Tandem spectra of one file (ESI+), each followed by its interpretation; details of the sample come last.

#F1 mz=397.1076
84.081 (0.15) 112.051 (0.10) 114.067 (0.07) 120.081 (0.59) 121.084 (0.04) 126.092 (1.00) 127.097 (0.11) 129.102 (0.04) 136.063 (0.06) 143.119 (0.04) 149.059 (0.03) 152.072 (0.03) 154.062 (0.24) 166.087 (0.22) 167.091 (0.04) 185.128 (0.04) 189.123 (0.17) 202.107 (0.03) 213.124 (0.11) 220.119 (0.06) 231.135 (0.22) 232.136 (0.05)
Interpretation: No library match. Formula: undetermined. Low-mass fragments fit 126.092 C7H12NO+, 120.081 C8H10N+, 114.067 C4H8N3O+, 84.081 C5H10N+. Observed at 34 s.

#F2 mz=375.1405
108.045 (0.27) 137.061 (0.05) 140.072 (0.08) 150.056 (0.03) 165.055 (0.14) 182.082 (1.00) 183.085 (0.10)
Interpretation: [M+NH4]+ of C15H19NO9; a weak lead is COc1cc(NC(C)=O)ccc1OC1OC(C(=O)O)C(O)C(O)C1O or something close to it. Likely class: Organooxygen compounds. Estimated probability 0.61. Observed at 40 s.
Peaks:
108.045 C6H6NO+
137.061 C8H9O2+
140.072 C7H10NO2+
165.055 C9H9O3+
182.082 C9H12NO3+
Ranked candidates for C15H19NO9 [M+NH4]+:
COc1cc(NC(C)=O)ccc1OC1OC(C(=O)O)C(O)C(O)C1O: 0.61
COc1ccc(NC(C)=O)cc1OC1OC(C(=O)O)C(O)C(O)C1O (in silico): 0.05
not listed: 0.34

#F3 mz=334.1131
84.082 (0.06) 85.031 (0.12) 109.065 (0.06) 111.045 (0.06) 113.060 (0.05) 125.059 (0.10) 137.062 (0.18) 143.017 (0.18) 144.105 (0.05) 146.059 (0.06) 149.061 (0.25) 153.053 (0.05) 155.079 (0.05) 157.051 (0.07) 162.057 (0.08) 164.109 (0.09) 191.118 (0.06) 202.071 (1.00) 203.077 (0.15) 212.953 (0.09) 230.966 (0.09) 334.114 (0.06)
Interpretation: Likely formula C12H17N5O5 ([M+Na]+, ion C12H17N5NaO5+). A better scan would help confirm this. Estimated probability 0.83. Observed at 46 s.
Peaks:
84.082 C5H10N+
109.065 C7H9O+
111.045 C6H7O2+
113.060 C6H9O2+
125.059 C5H7N3O+•
146.059 C7H9NNaO+
149.061 C9H9O2+
153.053 C6H10NaO3+
162.057 C9H8NO2+
202.071 C7H9N5NaO+
334.114 precursor
Ranked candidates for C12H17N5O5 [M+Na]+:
N2,N2-Dimethylguanosine, CN(C)c1nc2c(ncn2C2OC(CO)C(O)C2O)c(=O)[nH]1: 0.30
CCNc1nc2c(ncn2C2OC(CO)C(O)C2O)c(=O)[nH]1: 0.04
not listed: 0.66

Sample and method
Source: Homo sapiens
Acquired on: maXis
Method: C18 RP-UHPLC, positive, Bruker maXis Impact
Treatment: before probiotic supplement
Clinical group: pregnant
Material: urine
Dataset: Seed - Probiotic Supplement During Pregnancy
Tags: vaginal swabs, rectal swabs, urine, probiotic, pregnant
